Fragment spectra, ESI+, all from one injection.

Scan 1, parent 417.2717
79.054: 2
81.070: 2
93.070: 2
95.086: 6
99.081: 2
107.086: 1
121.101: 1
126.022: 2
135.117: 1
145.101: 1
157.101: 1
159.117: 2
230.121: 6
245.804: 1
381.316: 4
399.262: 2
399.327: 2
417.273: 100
C22H38N2NaO4+; most likely C22H38N2O4 as [M+Na]+. No structure assigned. Another ion of the same compound would help confirm this. Retention time: 267 s.
Peaks: 79.054 C6H7+; 81.070 C6H9+; 93.070 C7H9+; 95.086 C7H11+; 99.081 C6H11O+; 107.086 C8H11+; 121.101 C9H13+; 135.117 C10H15+; 145.101 C11H13+; 157.101 C12H13+; 159.117 C12H15+; 399.262 C22H36N2NaO3+ (H2O lost); 417.273 C22H38N2NaO4+ (precursor)

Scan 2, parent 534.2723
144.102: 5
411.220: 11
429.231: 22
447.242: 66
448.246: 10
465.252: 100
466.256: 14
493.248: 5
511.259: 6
Formula candidates: C25H44NO9S+ (93% of fragment height). Top candidate: [M+H]+ of C25H43NO9S. If C25H44NO9S+: assigned ions: 493.248 C23H41O9S+, 465.252 C22H41O8S+, 447.242 C22H39O7S+, 429.231 C22H37O6S+, 411.220 C22H35O5S+, 144.102 C7H14NO2+. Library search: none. Retention time: 269 s.

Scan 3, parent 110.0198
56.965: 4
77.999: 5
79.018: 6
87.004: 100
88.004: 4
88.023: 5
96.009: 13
Probably not a sample metabolite as such: magnesium adduct ion, MgC2H4N3O+. A better scan would help confirm this. Retention time: 269 s.

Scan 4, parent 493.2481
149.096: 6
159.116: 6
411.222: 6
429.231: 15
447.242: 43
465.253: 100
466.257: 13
Mass differences fit CO to 465.253, CH2O2 to 447.242, CH2O2 + H2O to 429.231. Formula candidates: C32H33N2O3+ (80% of fragment height). Top candidate: [M+H]+ of C32H32N2O3. If C32H33N2O3+: peaks explained: 465.253 C31H33N2O2+, 447.242 C31H31N2O+, 159.116 C12H15+, 149.096 C10H13O+. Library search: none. Retention time: 272 s.

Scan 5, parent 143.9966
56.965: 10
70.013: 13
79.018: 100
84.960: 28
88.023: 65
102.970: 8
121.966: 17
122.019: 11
Likely inorganic or metal-containing ion. A better scan would help confirm this. Retention time: 273 s.

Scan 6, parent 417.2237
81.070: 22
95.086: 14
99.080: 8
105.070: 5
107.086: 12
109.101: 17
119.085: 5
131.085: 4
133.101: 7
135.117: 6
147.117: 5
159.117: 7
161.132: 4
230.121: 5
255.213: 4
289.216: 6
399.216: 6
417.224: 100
C22H34NaO6+; most likely C22H34O6 as [M+Na]+. No structure assigned. Retention time: 273 s.
Peaks: 81.070 C6H9+; 95.086 C7H11+; 99.080 C6H11O+; 105.070 C8H9+; 107.086 C8H11+; 109.101 C8H13+; 119.085 C9H11+; 131.085 C10H11+; 133.101 C10H13+; 135.117 C10H15+; 147.117 C11H15+; 159.117 C12H15+; 161.132 C12H17+; 289.216 C19H29O2+; 399.216 C22H32NaO5+ (H2O lost); 417.224 C22H34NaO6+ (precursor)

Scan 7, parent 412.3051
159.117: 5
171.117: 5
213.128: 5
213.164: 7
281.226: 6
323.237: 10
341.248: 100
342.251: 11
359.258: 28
Tentatively Norcholic acid, CC(CC(=O)O)C1CCC2C3C(O)CC4CC(O)CCC4(C)C3CC(O)C12C (C23H38O5, [M+NH4]+). Class: Steroids and steroid derivatives. Retention time: 273 s.
Peaks: 159.117 C12H15+; 171.117 C13H15+; 213.128 C15H17O+; 213.164 C16H21+; 281.226 C21H29+; 323.237 C23H31O+ (H11NO4 lost); 341.248 C23H33O2+ (H9NO3 lost); 359.258 C23H35O3+ (2 H2O + NH3 lost)
Possible structures for C23H38O5 [M+NH4]+ (probability): 53% Norcholic acid, CC(CC(=O)O)C1CCC2C3C(O)CC4CC(O)CCC4(C)C3CC(O)C12C; 8% CC(CCC(=O)O)C1CCC2C1C(O)CC1C2C(O)CC2CC(O)CCC21C; 5% CC(CCC(=O)O)C1CCC2C3C(O)CC4CC(O)CCC4C3CC(O)C12C; 4% Noravicholic acid, CC(CC(=O)O)C1C(O)CC2C3C(O)CC4CC(O)CCC4(C)C3CCC21C; 4% CC(CCC(=O)O)C1C(O)CC2C1CCC1C2C(O)CC2CC(O)CCC21C; 26% not listed

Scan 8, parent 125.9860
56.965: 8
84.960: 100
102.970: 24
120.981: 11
Probably not a sample metabolite as such: calcium adduct ion, CaC3H4NO2+. Retention time: 273 s.

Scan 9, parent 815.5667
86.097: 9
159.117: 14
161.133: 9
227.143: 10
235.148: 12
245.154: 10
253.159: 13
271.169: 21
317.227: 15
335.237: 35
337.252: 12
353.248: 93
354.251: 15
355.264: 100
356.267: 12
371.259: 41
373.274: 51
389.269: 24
By mass alone: 161.133 C12H17+, 159.117 C12H15+, 86.097 C5H12N+. Formula: undetermined. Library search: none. Retention time: 276 s.

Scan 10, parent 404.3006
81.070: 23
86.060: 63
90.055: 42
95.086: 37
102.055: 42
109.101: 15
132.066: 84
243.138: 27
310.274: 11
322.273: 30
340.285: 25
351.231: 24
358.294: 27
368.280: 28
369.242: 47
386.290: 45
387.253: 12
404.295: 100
Mass differences fit H2O to 386.290, 2 H2O to 368.280, CH2O2 to 358.294, CH2O2 + H2O to 340.285. By mass alone: 132.066 C5H10NO3+, 109.101 C8H13+, 102.055 C4H8NO2+, 95.086 C7H11+, 90.055 C3H8NO2+, 86.060 C4H8NO+, 81.070 C6H9+. Formula: undetermined. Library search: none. Retention time: 277 s.

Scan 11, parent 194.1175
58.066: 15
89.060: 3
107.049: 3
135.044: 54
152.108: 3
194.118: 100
Tentatively (4-carboxyphenyl)methyl-trimethylazanium, C[N+](C)(C)Cc1ccc(C(=O)O)cc1 (C11H16NO2, [M]+). Retention time: 277 s.
Peaks: 58.066 C3H8N+; 107.049 C7H7O+ (C4H9NO lost); 135.044 C8H7O2+ (C3H9N lost); 152.108 C9H14NO+ (C2H2O lost); 194.118 C11H16NO2+ (precursor)
Possible structures for C11H16NO2 [M]+ (probability): 57% (4-carboxyphenyl)methyl-trimethylazanium, C[N+](C)(C)Cc1ccc(C(=O)O)cc1; 6% (3-carboxyphenyl)methyl-trimethylazanium, C[N+](C)(C)Cc1cccc(C(=O)O)c1; 37% not listed

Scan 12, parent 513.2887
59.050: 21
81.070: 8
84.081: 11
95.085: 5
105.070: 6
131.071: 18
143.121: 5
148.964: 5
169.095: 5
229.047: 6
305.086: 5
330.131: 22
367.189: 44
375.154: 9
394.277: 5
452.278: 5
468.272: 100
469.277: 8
By mass alone: 131.071 C6H11O3+, 105.070 C8H9+, 95.085 C7H11+, 84.081 C5H10N+, 81.070 C6H9+, 59.050 C3H7O+. Formula: undetermined. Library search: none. Retention time: 278 s.

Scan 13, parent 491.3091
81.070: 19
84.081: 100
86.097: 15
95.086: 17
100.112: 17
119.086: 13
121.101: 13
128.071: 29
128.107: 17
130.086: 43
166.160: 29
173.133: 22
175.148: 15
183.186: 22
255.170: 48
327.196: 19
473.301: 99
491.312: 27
Ion formula probably C27H43N2O6+. Retention time: 278 s.
Peaks: 81.070 C6H9+; 84.081 C5H10N+; 86.097 C5H12N+; 95.086 C7H11+; 100.112 C6H14N+; 119.086 C9H11+; 121.101 C9H13+; 128.071 C6H10NO2+; 128.107 C7H14NO+; 130.086 C6H12NO2+; 166.160 C11H20N+; 173.133 C13H17+; 175.148 C13H19+; 183.186 C11H23N2+; 255.170 C13H23N2O3+; 327.196 C21H27O3+; 473.301 C27H41N2O5+ (H2O lost); 491.312 C27H43N2O6+ (precursor)

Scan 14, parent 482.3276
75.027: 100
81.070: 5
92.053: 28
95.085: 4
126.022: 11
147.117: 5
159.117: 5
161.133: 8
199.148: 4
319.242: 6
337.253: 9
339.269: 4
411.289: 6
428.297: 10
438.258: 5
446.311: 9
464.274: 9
Tentatively CSCCNC(=O)CCC(C)C1CCC2C3C(O)C(O)C4CC(O)CCC4(C)C3CCC12C (C27H47NO4S, [M+H]+). Retention time: 279 s.
Peaks: 75.027 C3H7S+; 81.070 C6H9+; 92.053 C3H10NS+; 95.085 C7H11+; 126.022 C2H8NO3S+; 147.117 C11H15+; 159.117 C12H15+; 161.133 C12H17+; 199.148 C15H19+; 319.242 C24H31+; 337.253 C24H33O+; 339.269 C24H35O+; 428.297 C27H42NOS+ (3 H2O lost); 446.311 C27H44NO2S+ (2 H2O lost)
Possible structures for C27H47NO4S [M+H]+ (probability): 55% CSCCNC(=O)CCC(C)C1CCC2C3C(O)C(O)C4CC(O)CCC4(C)C3CCC12C; 17% CSCCNC(=O)CCC(C)C1CCC2C3C(O)CC4CC(O)CCC4(C)C3CC(O)C12C; 28% not listed

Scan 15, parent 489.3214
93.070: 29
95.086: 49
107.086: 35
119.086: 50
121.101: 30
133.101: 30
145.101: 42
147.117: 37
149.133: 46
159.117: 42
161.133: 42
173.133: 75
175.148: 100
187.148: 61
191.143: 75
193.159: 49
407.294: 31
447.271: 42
By mass alone: 173.133 C13H17+, 161.133 C12H17+, 159.117 C12H15+, 149.133 C11H17+, 147.117 C11H15+, 145.101 C11H13+, 133.101 C10H13+, 121.101 C9H13+, 119.086 C9H11+, 107.086 C8H11+, 95.086 C7H11+, 93.070 C7H9+. Formula: undetermined. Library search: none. Retention time: 279 s.

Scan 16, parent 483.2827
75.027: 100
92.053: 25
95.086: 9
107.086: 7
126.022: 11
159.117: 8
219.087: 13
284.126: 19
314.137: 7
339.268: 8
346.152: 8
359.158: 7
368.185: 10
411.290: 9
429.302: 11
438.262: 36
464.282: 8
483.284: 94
Composition C26H40N2NaO5+; not identified further. Another ion of the same compound would help confirm this. Retention time: 281 s.

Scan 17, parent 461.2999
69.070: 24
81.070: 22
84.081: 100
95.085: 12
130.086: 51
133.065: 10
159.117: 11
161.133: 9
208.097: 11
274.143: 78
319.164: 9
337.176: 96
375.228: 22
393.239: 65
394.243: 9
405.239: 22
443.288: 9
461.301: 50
C26H41N2O5+; most likely C26H40N2O5 as [M+H]+. No structure assigned. Retention time: 282 s.
Peaks: 69.070 C5H9+; 81.070 C6H9+; 84.081 C5H10N+; 95.085 C7H11+; 130.086 C6H12NO2+; 133.065 C9H9O+; 159.117 C12H15+; 161.133 C12H17+; 208.097 C11H14NO3+; 274.143 C16H20NO3+; 319.164 C17H23N2O4+; 337.176 C17H25N2O5+; 375.228 C21H31N2O4+ (C5H10O lost); 393.239 C21H33N2O5+ (C5H8 lost); 405.239 C22H33N2O5+ (C4H8 lost); 461.301 C26H41N2O5+ (precursor)

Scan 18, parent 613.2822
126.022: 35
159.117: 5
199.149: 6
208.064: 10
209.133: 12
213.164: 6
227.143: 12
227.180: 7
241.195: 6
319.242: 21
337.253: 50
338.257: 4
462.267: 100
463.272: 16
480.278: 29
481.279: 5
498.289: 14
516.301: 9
Composition C26H49N2O10S2+; not identified further. Retention time: 283 s.
Peaks: 126.022 C2H8NO3S+; 159.117 C12H15+; 199.149 C15H19+; 208.064 C7H14NO4S+; 209.133 C16H17+; 213.164 C16H21+; 227.143 C16H19O+; 227.180 C17H23+; 241.195 C18H25+; 480.278 C22H42NO10+; 516.301 C26H46NO7S+ (H3NO3S lost)

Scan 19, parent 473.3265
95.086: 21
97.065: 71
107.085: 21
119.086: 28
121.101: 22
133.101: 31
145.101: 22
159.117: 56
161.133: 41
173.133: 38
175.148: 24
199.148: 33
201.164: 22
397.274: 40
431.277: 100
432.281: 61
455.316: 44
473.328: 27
Composition C29H45O5+; not identified further. Retention time: 284 s.
Peaks: 95.086 C7H11+; 97.065 C6H9O+; 107.085 C8H11+; 119.086 C9H11+; 121.101 C9H13+; 133.101 C10H13+; 145.101 C11H13+; 159.117 C12H15+; 161.133 C12H17+; 173.133 C13H17+; 175.148 C13H19+; 199.148 C15H19+; 201.164 C15H21+; 397.274 C26H37O3+ (C3H8O2 lost); 455.316 C29H43O4+ (H2O lost); 473.328 C29H45O5+ (precursor)

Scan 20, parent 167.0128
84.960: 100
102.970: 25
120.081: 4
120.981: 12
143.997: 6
Likely inorganic or metal-containing ion. Retention time: 285 s.

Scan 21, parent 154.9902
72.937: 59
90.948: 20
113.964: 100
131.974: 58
Likely inorganic or metal-containing ion. Retention time: 286 s.

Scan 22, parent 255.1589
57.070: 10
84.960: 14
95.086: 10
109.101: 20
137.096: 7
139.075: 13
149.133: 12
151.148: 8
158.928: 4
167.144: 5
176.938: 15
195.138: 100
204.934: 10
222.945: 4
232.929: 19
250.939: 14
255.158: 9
C14H23O4+; most likely C14H22O4 as [M+H]+. No structure assigned. Retention time: 286 s.
Peaks: 57.070 C4H9+; 95.086 C7H11+; 109.101 C8H13+; 137.096 C9H13O+; 139.075 C8H11O2+; 149.133 C11H17+; 151.148 C11H19+; 167.144 C11H19O+ (C3H4O3 lost); 195.138 C12H19O2+ (C2H4O2 lost); 255.158 C14H23O4+ (precursor)

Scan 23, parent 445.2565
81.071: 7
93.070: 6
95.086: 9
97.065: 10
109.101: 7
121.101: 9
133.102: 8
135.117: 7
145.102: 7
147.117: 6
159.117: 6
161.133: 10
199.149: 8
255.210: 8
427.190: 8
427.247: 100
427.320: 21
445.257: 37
C24H38NaO6+; most likely C24H38O6 as [M+Na]+. No structure assigned. Class: Steroids and steroid derivatives. Retention time: 287 s.
Peaks: 81.071 C6H9+; 93.070 C7H9+; 95.086 C7H11+; 97.065 C6H9O+; 109.101 C8H13+; 121.101 C9H13+; 133.102 C10H13+; 135.117 C10H15+; 145.102 C11H13+; 147.117 C11H15+; 159.117 C12H15+; 161.133 C12H17+; 199.149 C15H19+; 255.210 C19H27+; 427.247 C24H36NaO5+ (H2O lost); 445.257 C24H38NaO6+ (precursor)
Possible structures for C24H38O6 [M+Na]+ (probability): 8% CC12CCC(O)CC1CC(O)C1C2CCC2(C)C(C(CCC(=O)O)C(=O)O)CCC12 (in silico); 4% CC(CCC(=O)O)C1CCC2C3C(=O)C(O)C4CC(O)CCC4(C)C3CC(O)C12C; 3% CC(CCC(=O)O)C1CCC2C3C(O)CC4CC(O)CCC4(C)C3C(=O)C(O)C12C; 85% not listed

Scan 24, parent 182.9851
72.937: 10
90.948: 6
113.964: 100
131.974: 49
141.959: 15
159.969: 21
Likely inorganic or metal-containing ion. Retention time: 288 s.

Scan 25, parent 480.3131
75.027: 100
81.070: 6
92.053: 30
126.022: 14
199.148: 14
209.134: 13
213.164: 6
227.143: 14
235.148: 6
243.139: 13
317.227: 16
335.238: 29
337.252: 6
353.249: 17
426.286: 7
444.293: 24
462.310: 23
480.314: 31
Tentatively CSCCNC(=O)CCC(C)C1CCC2C3C(=O)CC4CC(O)CCC4(C)C3CC(O)C12C or a related isomer (C27H45NO4S, [M+H]+). Retention time: 288 s.
Peaks: 75.027 C3H7S+; 81.070 C6H9+; 92.053 C3H10NS+; 126.022 C2H8NO3S+; 199.148 C15H19+; 209.134 C16H17+; 213.164 C16H21+; 227.143 C16H19O+; 235.148 C18H19+; 243.139 C16H19O2+; 317.227 C24H29+; 335.238 C24H31O+; 337.252 C24H33O+; 353.249 C24H33O2+; 444.293 C27H42NO2S+ (2 H2O lost); 480.314 C27H46NO4S+ (precursor)
Possible structures for C27H45NO4S [M+H]+ (probability): 32% CSCCNC(=O)CCC(C)C1CCC2C3C(=O)CC4CC(O)CCC4(C)C3CC(O)C12C; 68% not listed
